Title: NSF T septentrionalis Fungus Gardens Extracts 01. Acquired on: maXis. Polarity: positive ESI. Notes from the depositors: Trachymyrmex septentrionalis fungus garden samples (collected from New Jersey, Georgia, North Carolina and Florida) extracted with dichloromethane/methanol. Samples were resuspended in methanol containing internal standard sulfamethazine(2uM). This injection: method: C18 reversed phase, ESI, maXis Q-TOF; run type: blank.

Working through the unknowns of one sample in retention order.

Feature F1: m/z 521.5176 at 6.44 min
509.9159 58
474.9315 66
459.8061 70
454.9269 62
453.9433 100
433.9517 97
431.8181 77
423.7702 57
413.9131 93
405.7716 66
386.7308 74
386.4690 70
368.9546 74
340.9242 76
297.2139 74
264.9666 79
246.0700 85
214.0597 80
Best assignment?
Reads as inorganic or metal-containing ion. Confidence 0.65.

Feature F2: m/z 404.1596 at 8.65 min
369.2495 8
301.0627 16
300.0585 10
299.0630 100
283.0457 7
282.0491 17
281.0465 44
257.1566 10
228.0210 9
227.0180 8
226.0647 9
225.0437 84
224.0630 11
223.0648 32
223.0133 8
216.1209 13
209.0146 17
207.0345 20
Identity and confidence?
Reads as siloxane background ion. Confidence 0.95.

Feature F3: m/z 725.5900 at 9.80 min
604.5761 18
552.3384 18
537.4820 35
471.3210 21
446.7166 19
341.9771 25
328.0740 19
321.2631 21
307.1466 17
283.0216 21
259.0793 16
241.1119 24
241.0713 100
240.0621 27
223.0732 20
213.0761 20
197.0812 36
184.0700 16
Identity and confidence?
Tentative composition C43H81O8+. Another ion of the same compound would help confirm this.

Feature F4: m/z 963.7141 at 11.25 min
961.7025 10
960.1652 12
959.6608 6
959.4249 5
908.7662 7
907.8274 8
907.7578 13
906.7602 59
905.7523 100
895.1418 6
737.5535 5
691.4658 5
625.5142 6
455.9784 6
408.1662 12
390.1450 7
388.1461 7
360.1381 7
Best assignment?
Tentative composition C55H100N2O9P+. Some main peaks are unassigned, so the spectrum may be mixed.
